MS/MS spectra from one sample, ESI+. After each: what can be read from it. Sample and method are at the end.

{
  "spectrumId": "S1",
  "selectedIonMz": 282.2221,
  "peaks": [[57.0698, 665, "C4H9+"], [67.0541, 289, "C5H7+"], [69.0697, 999, "C5H9+"], [71.0854, 180, "C5H11+"], [72.0442, 110], [72.0806, 97, "C4H10N+"], [79.0541, 116, "C6H7+"], [81.0697, 462, "C6H9+"], [83.0854, 598, "C6H11+"], [85.1011, 75, "C6H13+"], [86.0599, 168], [93.0697, 222, "C7H9+"], [95.0854, 449, "C7H11+"], [97.0646, 216], [97.1010, 526, "C7H13+"], [100.0755, 294], [107.0854, 228, "C8H11+"], [109.1011, 243, "C8H13+"], [111.0803, 182], [111.1167, 150, "C8H15+"], [114.0913, 266], [121.1011, 270, "C9H13+"], [123.1166, 80, "C9H15+"], [125.0960, 102], [128.1069, 152], [134.0966, 79, "C9H12N+"], [135.1169, 286, "C10H15+"], [139.1118, 72], [142.1227, 54], [149.1326, 159, "C11H17+"], [153.1273, 50], [163.1483, 78, "C12H19+"], [177.1642, 51, "C13H21+"], [247.2429, 93], [265.2534, 60], [282.2229, 80, "C20H28N+ (precursor)"]]
}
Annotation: Tentative composition C20H28N+. A better scan would help confirm this. Observed at 676 s.

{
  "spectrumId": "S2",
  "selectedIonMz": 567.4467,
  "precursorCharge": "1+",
  "peaks": [[75.0444, 52, "C3H7O2+"], [87.0445, 119, "C4H7O2+"], [89.0601, 999, "C4H9O2+"], [95.0859, 46, "C7H11+"], [101.0602, 44, "C5H9O2+"], [131.0709, 32], [133.0867, 358, "C6H13O3+"], [177.1134, 163], [195.1244, 72], [269.1610, 37], [283.2847, 31], [371.2301, 32]]
}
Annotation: Tentative composition C30H63O9+. Another ion of the same compound would help confirm this. Observed at 678 s.

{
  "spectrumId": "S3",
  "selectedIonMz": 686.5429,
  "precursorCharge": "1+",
  "peaks": [[87.0439, 166, "C4H7O2+"], [89.0595, 999, "C4H9O2+"], [101.0595, 87, "C5H9O2+"], [117.0909, 61, "C6H13O2+"], [119.0702, 37], [131.0701, 33], [133.0858, 619, "C6H13O3+"], [177.1122, 163, "C8H17O4+"], [221.1389, 53, "C10H21O5+"], [371.2295, 42], [459.2819, 121], [557.3952, 38], [686.5377, 79, "C35H76NO11+ (precursor)"]]
}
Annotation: C35H76NO11+; most likely C35H72O11 as [M+NH4]+. No structure assigned. Observed at 679 s.
Possible structures for C35H72O11 [M+NH4]+ (probability): CCCCCCCCCCCCCCCOCCOCCOCCOCCOCCOCCOCCOCCOCCOCCO (33%) | CCCCCCCCCCCCCC(C)OCCOCCOCCOCCOCCOCCOCCOCCOCCOCCO (in silico) (4%) | other (63%)

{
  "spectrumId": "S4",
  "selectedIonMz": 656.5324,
  "peaks": [[87.0435, 157, "C4H7O2+"], [89.0592, 999], [131.0699, 34], [133.0853, 704], [177.1115, 151], [221.1375, 43], [283.1761, 35], [327.2012, 41, "C14H31O8+"], [371.2275, 54, "C16H35O9+"], [415.2535, 495, "C18H39O10+"], [656.5296, 200, "C34H74NO10+ (precursor)"]]
}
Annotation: C34H74NO10+; most likely C34H70O10 as [M+NH4]+. No structure assigned. Observed at 680 s.
Possible structures for C34H70O10 [M+NH4]+ (probability): CCCCCCCCCCCCCCCCOCCOCCOCCOCCOCCOCCOCCOCCOCCO (36%) | other (64%)

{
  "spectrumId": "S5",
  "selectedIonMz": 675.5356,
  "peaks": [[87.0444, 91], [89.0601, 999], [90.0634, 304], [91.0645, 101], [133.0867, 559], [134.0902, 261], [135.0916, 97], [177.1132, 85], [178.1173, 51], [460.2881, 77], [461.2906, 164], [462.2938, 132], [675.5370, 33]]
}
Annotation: Small ions: 89.0601 C4H9O2+, 87.0444 C4H7O2+. Possible markers: 89.0601 (polyethylene glycol unit). No confident formula. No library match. Observed at 680 s.

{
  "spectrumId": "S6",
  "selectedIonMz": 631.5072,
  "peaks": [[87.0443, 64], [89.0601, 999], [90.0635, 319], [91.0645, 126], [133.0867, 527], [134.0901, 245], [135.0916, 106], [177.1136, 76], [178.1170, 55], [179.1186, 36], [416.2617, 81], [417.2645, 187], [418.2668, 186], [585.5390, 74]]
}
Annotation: Small ions: 89.0601 C4H9O2+, 87.0443 C4H7O2+. Possible markers: 89.0601 (polyethylene glycol unit). No confident formula. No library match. Observed at 680 s.

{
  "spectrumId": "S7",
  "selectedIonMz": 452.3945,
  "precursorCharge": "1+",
  "peaks": [[89.0596, 999], [133.0858, 639], [151.0964, 60, "C6H15O4+"], [177.1121, 85], [195.1226, 67, "C8H19O5+"], [239.1489, 806, "C10H23O6+"]]
}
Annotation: [M+NH4]+ of C24H50O6; probably CCCCCCCCCCCCCCOCCOCCOCCOCCOCCO or a near isomer. Likely class: Organooxygen compounds. Observed at 682 s.
Possible structures for C24H50O6 [M+NH4]+ (probability): CCCCCCCCCCCCCCOCCOCCOCCOCCOCCO (75%) | other (25%)

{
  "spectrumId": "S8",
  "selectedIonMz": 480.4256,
  "peaks": [[71.0851, 50, "C5H11+"], [87.0436, 156, "C4H7O2+"], [89.0593, 961], [90.0627, 81], [131.0699, 31], [133.0855, 565], [134.0890, 41], [151.0959, 42, "C6H15O4+"], [177.1119, 94], [193.1070, 63, "C8H17O5+"], [195.1223, 72, "C8H19O5+"], [221.1021, 143], [239.1488, 999, "C10H23O6+"], [283.1750, 55], [284.1792, 32], [480.4270, 44, "C26H58NO6+ (precursor)"]]
}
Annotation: [M+NH4]+ of C26H54O6; a weak lead is 2-[2-[2-[2-(2-hexadecoxyethoxy)ethoxy]ethoxy]ethoxy]ethanol, CCCCCCCCCCCCCCCCOCCOCCOCCOCCOCCO or something close to it. Likely class: Organooxygen compounds. Observed at 683 s.
Possible structures for C26H54O6 [M+NH4]+ (probability): 2-[2-[2-[2-(2-hexadecoxyethoxy)ethoxy]ethoxy]ethoxy]ethanol, CCCCCCCCCCCCCCCCOCCOCCOCCOCCOCCO (54%) | CCCCCCCCCCCCCCC(C)OCCOCCOCCOCCOCCO (in silico) (4%) | other (42%)

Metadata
Sample origin: Escherichia coli
MS platform: Orbitrap ID-X
This injection: extract: butanol; method: Orbitrap ID-X LC-MS/MS
Study: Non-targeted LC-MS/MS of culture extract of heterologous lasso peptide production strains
